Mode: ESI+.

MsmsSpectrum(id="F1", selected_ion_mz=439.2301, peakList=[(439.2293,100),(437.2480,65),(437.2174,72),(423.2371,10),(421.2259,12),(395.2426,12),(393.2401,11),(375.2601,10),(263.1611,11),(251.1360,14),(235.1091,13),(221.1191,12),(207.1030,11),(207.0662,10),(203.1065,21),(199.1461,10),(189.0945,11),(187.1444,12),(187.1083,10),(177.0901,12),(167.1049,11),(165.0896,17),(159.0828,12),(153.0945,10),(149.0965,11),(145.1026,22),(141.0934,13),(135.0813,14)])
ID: Ion formula probably C21H36NaO8+. A better scan would help confirm this. Observed at 3.6 min.

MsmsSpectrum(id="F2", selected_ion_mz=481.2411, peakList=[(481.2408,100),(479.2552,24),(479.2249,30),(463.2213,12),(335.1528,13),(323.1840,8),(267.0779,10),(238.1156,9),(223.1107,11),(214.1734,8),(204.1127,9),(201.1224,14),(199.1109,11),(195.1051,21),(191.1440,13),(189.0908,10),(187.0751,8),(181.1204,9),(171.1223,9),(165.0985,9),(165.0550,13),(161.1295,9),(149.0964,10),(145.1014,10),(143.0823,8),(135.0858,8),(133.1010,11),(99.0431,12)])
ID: Fragments with one fitting formula: 149.0964 C10H13O+, 145.1014 C11H13+, 133.1010 C10H13+. Observed at 3.6 min.

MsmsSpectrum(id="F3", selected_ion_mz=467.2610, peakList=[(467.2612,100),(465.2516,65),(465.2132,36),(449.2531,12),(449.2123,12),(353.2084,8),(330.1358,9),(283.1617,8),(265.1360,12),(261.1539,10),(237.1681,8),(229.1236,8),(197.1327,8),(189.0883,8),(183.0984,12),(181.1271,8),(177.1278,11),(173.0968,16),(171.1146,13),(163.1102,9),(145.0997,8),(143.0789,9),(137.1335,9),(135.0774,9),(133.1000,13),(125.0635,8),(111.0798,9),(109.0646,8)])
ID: Ion formula probably C23H40NaO8+. Observed at 3.6 min.

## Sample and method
Organism: Atta texana
Instrument: maXis
Material: fungus garden
Setting: fungus garden layer B
Extract: dichloromethane-methanol (2:1)
Method: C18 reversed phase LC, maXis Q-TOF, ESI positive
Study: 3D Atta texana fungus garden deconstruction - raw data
